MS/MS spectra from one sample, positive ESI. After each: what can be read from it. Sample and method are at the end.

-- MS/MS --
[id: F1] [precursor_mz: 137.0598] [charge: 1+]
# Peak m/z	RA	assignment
56.9653	27
57.0340	4	C3H5O+ (C5H4O lost)
68.9975	11	C3HO2+ (C5H8 lost)
69.0337	4	C4H5O+ (C4H4O lost)
79.0545	6	C6H7+ (C2H2O2 lost)
81.0701	19	C6H9+ (C2O2 lost)
91.0543	25	C7H7+ (CH2O2 lost)
94.0402	4
94.0654	4
109.0648	26	C7H9O+ (CO lost)
110.0349	5
119.0360	5
119.0491	14	C8H7O+ (H2O lost)
137.0597	100	precursor
ID: The ion is C8H9O2+. It comes off at 0.6 min.

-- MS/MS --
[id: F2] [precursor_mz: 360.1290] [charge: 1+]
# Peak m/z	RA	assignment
70.0654	12	C4H8N+
72.0811	7	C4H10N+
84.0809	8	C5H10N+
85.0285	11	C4H5O2+
86.0966	28	C5H12N+
110.0600	6	C6H8NO+
113.0232	7	C5H5O3+
122.0601	18	C7H8NO+
129.1023	11
166.0865	14	C9H12NO2+
184.0969	100	C9H14NO3+
185.1008	6
189.0868	10
360.1291	10	precursor
ID: Ion C15H22NO9+, likely [M+H]+ of C15H21NO9; structure open. It comes off at 0.5 min.

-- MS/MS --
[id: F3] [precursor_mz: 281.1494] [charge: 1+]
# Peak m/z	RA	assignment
60.0450	2
84.0809	16	C5H10N+
86.0965	3
110.0601	9	C6H8NO+
120.0808	100	C8H10N+
121.0838	3
126.0916	4	C7H12NO+
130.0863	10	C6H12NO2+
150.0775	58
172.0966	2
281.1491	49	precursor
ID: Ion C14H21N2O4+, likely [M+H]+ of C14H20N2O4; structure open. This scan alone may not settle the call. It comes off at 0.5 min.

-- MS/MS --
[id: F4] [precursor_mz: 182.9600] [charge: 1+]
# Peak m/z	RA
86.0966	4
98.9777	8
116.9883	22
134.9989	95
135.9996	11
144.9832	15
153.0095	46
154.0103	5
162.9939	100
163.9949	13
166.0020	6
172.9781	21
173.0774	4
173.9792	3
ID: Likely calcium adduct ion: CaC6H2NO2Na+. It comes off at 0.2 min.

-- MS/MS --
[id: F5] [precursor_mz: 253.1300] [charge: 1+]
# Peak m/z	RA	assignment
70.0655	37	C4H8N+
120.0807	22	C8H10N+
122.0963	31	C8H12N+
136.0614	22
162.0773	30
164.1180	10	C9H14N3+ (C2H3NO3 lost)
165.1026	20	C9H13N2O+ (C2H4N2O2 lost)
166.0864	44	C9H12NO2+ (C2H5N3O lost)
172.9525	25
181.1446	8	C9H17N4+ (C2O3 lost)
191.0809	8	C10H11N2O2+ (CH6N2O lost)
234.0627	8
236.1038	17	C11H14N3O3+ (NH3 lost)
253.1300	100	precursor
ID: Ion formula probably C11H17N4O3+. It comes off at 0.6 min.

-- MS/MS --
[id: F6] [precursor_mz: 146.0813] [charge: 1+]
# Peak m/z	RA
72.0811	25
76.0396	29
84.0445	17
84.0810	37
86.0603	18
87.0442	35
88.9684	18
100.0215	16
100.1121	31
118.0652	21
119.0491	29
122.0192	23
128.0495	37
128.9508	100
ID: The ion is C6H12NO3+. It comes off at 0.5 min.

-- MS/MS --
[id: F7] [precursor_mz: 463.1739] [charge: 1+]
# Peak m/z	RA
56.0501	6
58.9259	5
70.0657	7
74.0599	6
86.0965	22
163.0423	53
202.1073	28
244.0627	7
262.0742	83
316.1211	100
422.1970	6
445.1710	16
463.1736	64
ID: Fragments with one fitting formula: 86.0965 C5H12N+, 74.0599 C3H8NO+, 70.0657 C4H8N+, 56.0501 C3H6N+. Tentative formulas, best first: C19H31N2O9S+, score 0.49. It comes off at 0.6 min.

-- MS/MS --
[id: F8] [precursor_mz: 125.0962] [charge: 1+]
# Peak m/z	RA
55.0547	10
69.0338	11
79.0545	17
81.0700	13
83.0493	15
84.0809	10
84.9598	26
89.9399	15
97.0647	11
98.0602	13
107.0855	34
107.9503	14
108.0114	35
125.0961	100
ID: Precursor loses H2O to 107.0855, C3H6 to 83.0493, C2H6O to 79.0545, C4H8 to 69.0338. Fragments with one fitting formula: 107.0855 C8H11+, 97.0647 C6H9O+, 84.0809 C5H10N+, 83.0493 C5H7O+, 81.0700 C6H9+, 79.0545 C6H7+, 69.0338 C4H5O+, 55.0547 C4H7+. It comes off at 0.7 min.

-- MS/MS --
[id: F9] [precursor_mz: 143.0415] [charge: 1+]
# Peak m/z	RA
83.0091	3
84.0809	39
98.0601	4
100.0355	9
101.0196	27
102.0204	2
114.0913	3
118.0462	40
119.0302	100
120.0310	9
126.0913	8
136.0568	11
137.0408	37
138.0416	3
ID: No confident match or formula. It comes off at 0.3 min.

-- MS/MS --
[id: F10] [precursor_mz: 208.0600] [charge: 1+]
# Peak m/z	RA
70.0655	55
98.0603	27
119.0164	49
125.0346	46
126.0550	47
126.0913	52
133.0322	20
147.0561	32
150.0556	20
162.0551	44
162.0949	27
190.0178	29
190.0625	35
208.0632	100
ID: Ion formula probably C10H10NO4+. It comes off at 0.4 min.

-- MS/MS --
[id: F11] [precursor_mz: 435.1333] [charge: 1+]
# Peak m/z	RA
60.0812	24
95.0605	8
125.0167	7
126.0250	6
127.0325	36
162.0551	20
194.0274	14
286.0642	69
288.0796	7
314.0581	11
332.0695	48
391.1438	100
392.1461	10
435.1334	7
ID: Precursor loses CO2 to 391.1438. Tentative formulas, best first: C19H23N4O6S+, score 0.60. The first would be C19H22N4O6S as [M+H]+. Assuming C19H23N4O6S+: main product ions: 391.1438 C18H23N4O4S+, 332.0695 C15H14N3O4S+, 314.0581 C15H12N3O3S+, 288.0796 C14H14N3O2S+, 286.0642 C14H12N3O2S+, 194.0274 C9H8NO2S+, 162.0551 C9H8NO2+, 127.0325 C5H7N2S+, 125.0167 C5H5N2S+, 95.0605 C5H7N2+, 60.0812 C3H10N+. It comes off at 0.4 min.

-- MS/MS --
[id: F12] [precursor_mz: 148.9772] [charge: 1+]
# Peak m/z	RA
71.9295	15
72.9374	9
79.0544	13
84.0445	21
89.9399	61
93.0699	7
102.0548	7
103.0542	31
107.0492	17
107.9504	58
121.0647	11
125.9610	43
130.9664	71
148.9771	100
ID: Likely iron adduct ion: FeC2H7NO3+. It comes off at 0.6 min.

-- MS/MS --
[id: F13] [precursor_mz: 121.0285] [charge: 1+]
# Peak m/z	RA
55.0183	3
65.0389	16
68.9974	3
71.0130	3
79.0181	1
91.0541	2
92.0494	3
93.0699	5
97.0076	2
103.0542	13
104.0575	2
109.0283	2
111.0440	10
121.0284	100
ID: The ion is C7H5O2+. May be an in-source fragment. It comes off at 0.7 min.

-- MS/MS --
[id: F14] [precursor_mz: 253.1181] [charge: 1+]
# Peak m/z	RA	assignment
70.0655	4	C4H8N+
84.0808	7	C5H10N+
120.0809	100	C8H10N+
121.0841	4
136.0622	8
136.0757	11	C8H10NO+
137.0458	20
162.0773	6
172.9522	3
207.0753	2
253.1197	5	precursor
ID: [M+H]+ of C12H16N2O4; a weak lead is H-Phe-Ser-OH, NC(Cc1ccccc1)C(=O)NC(CO)C(=O)O or something close to it. Class: Carboxylic acids and derivatives. It comes off at 0.4 min.
Possible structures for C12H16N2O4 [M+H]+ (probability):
  H-Phe-Ser-OH, NC(Cc1ccccc1)C(=O)NC(CO)C(=O)O, p=0.40
  CC(N)C(=O)NC(Cc1ccc(O)cc1)C(=O)O, p=0.07
  not listed, p=0.53

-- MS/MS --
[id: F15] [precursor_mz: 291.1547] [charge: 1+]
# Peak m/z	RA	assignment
70.0655	19	C4H8N+
81.0337	15	C5H5O+
82.0651	9	C5H8N+
84.0809	100	C5H10N+
96.0444	10	C5H6NO+
110.0602	11	C6H8NO+
115.0367	11
116.0706	8	C5H10NO2+
128.0706	70	C6H10NO2+
130.0863	46	C6H12NO2+
159.0279	78	C6H7O5+
199.0577	27
225.1236	83	C11H17N2O3+ (CH6O3 lost)
273.1476	18
ID: Ion formula probably C12H23N2O6+. It comes off at 0.3 min.

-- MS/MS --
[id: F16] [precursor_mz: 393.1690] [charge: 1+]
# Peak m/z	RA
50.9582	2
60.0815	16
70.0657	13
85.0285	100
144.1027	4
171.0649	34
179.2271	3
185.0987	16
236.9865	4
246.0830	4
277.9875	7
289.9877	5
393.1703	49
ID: Fragments with one fitting formula: 85.0285 C4H5O2+, 70.0657 C4H8N+, 60.0815 C3H10N+. Tentative formulas, best first: C16H29N2O7S+, score 0.44. It comes off at 0.6 min.

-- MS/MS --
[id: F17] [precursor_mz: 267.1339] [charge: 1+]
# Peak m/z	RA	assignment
60.0448	5	C2H6NO+
84.0809	39	C5H10N+
85.0649	5	C5H9O+
86.0966	5	C5H12N+
96.0445	16	C5H6NO+
114.0548	2	C5H8NO2+
126.0914	13	C7H12NO+
130.0863	28	C6H12NO2+
136.0619	8
152.0568	10
154.0867	3	C8H12NO2+
172.0967	6	C8H14NO3+ (C5H5NO lost)
225.1233	2	C11H17N2O3+ (C2H2O lost)
267.1337	100	precursor
ID: Ion C13H19N2O4+, likely [M+H]+ of C13H18N2O4; structure open. It comes off at 0.4 min.
Possible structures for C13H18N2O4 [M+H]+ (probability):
  CC(=O)NC(CCCCn1ccc(=O)cc1)C(=O)O (in silico), p=0.12
  CC(=O)NC(CCCC[n+]1cccc(O)c1)C(=O)[O-] (in silico), p=0.03
  not listed, p=0.85

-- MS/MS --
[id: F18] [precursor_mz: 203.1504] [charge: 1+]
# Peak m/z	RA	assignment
60.0812	15	C3H10N+
70.0654	43	C4H8N+
71.0606	14	C3H7N2+
84.0809	8	C5H10N+
85.0285	100	C4H5O2+
88.0870	32	C3H10N3+
112.1121	46	C7H14N+ (CH5N3O2 lost)
115.0866	8	C5H11N2O+ (C3H8N2O lost)
116.0706	45	C5H10NO2+ (C3H9N3 lost)
129.1386	46	C7H17N2+ (CH2N2O2 lost)
145.0495	14
158.1288	24	C7H16N3O+ (CH3NO lost)
172.1080	10	C7H14N3O2+ (CH5N lost)
203.1505	69	precursor
ID: Ion C8H19N4O2+, likely [M+H]+ of C8H18N4O2; structure open. It comes off at 0.3 min.
Possible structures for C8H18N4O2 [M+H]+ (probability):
  Symmetric dimethylarginine, CN=C(NC)NCCCC(N)C(=O)O, p=0.24
  not listed, p=0.76

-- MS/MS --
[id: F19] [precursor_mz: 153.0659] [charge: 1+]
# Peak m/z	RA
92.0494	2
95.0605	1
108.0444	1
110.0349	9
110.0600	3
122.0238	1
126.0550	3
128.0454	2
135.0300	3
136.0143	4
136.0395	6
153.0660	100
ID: The ion is C7H9N2O2+. It comes off at 0.4 min.

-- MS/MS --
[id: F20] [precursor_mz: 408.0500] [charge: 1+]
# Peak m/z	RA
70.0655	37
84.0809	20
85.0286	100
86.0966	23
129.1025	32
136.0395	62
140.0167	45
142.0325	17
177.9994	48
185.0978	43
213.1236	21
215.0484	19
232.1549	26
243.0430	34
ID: Fragments with one fitting formula: 129.1025 C6H13N2O+, 86.0966 C5H12N+, 85.0286 C4H5O2+, 84.0809 C5H10N+, 70.0655 C4H8N+. It comes off at 0.4 min.

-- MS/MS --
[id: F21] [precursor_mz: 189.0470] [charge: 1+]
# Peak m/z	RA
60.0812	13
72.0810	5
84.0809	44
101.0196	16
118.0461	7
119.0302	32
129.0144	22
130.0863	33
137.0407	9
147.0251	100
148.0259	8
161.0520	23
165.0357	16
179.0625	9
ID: Precursor loses CO to 161.0520. It comes off at 0.3 min.

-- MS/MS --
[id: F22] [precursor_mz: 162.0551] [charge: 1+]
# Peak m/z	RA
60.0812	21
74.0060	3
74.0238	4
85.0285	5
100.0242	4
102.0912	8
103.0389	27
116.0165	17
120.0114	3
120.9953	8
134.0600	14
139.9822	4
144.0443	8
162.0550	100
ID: Ion formula probably C9H8NO2+. It comes off at 0.7 min.

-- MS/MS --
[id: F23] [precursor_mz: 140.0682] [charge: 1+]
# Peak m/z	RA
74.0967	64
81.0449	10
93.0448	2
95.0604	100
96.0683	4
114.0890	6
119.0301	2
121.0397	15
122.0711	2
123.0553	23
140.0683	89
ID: Ion formula probably C5H11NNaO2+. May be an in-source fragment. Some main peaks are unassigned, so the spectrum may be mixed. It comes off at 0.3 min.

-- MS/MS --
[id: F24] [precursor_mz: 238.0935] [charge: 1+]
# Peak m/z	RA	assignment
84.0810	23	C5H10N+
86.0966	17
136.0759	49
146.0602	66
147.0638	17
177.0646	14	C7H7N5O+•
178.0725	46	C7H8N5O+ (C2H4O2 lost)
192.0688	21
192.0880	27	C8H10N5O+ (CH2O2 lost)
192.1028	8
194.0675	36	C7H8N5O2+ (C2H4O lost)
202.0723	8	C9H8N5O+ (2 H2O lost)
220.0831	74	C9H10N5O2+ (H2O lost)
238.0938	100	precursor
ID: Ion formula probably C9H12N5O3+. The call may need more than this one scan. It comes off at 0.4 min.
Possible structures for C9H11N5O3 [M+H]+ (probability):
  Biopterin, CC(O)C(O)c1cnc2[nH]c(=N)nc(O)c2n1, p=0.40
  7-[(1R,2S)-1,2-dihydroxypropyl]-2-imino-4aH-pteridin-4-one, CC(O)C(O)C1=NC2=NC(=N)NC(=O)C2N=C1, p=0.09
  not listed, p=0.51

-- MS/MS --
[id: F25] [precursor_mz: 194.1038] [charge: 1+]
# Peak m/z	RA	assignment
58.0656	16	C3H8N+
124.0510	7	C5H6N3O+ (C3H6N2 lost)
125.0710	7	C6H9N2O+ (C2H3N3 lost)
135.0440	48
136.0757	6
149.0461	9	C6H5N4O+ (C2H7N lost)
149.0715	4
149.1082	4
166.0727	73	C6H8N5O+ (C2H4 lost)
166.0867	12
167.0565	23
170.9136	6
188.9247	14
194.1041	100	precursor
ID: Ion formula probably C8H12N5O+. The call may need more than this one scan. It comes off at 0.5 min.

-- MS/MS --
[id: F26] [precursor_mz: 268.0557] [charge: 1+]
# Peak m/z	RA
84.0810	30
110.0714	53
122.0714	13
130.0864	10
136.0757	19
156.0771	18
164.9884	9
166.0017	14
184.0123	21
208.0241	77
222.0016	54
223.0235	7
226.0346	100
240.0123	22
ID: Fragments with one fitting formula: 122.0714 C6H8N3+, 110.0714 C5H8N3+. It comes off at 0.3 min.

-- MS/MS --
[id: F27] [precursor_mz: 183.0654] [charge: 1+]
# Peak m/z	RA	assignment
81.0700	4
86.0965	3
95.0491	3
109.0647	4	C7H9O+ (C2H2O3 lost)
123.0440	28	C7H7O2+ (C2H4O2 lost)
124.0757	17
126.0550	4
136.0756	2
137.0597	100	C8H9O2+ (CH2O2 lost)
138.0632	5
142.0863	4
165.0547	59	C9H9O3+ (H2O lost)
166.0497	3
166.0857	3
ID: Tentatively 3,5-Dihydroxyphenylpropionoic acid, O=C(O)CCc1cc(O)cc(O)c1 (C9H10O4, [M+H]+). It comes off at 0.6 min.
Possible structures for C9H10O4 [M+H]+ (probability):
  3,5-Dihydroxyphenylpropionoic acid, O=C(O)CCc1cc(O)cc(O)c1, p=0.60
  not listed, p=0.40

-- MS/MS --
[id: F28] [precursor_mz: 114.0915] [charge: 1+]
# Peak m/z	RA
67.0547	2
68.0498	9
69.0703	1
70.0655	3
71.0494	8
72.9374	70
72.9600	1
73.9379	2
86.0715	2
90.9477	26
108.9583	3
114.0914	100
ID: Ion C6H12NO+, likely [M+H]+ of C6H11NO; structure open. It comes off at 0.6 min.

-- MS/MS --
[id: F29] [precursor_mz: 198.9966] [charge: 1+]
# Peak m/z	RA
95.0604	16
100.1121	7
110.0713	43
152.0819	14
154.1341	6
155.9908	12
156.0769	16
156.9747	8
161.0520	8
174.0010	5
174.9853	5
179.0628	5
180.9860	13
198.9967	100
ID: Precursor loses H2O to 180.9860, HNCO to 155.9908. It comes off at 0.3 min.

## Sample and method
Source: Mus musculus
MS platform: Q Exactive
This injection: material: kidney; method: C18 reverse phase, positive ESI, Q Exactive; extract: methanol-water (1:1); sex: female
Dataset: ABX 3D Mouse Plates 17-21
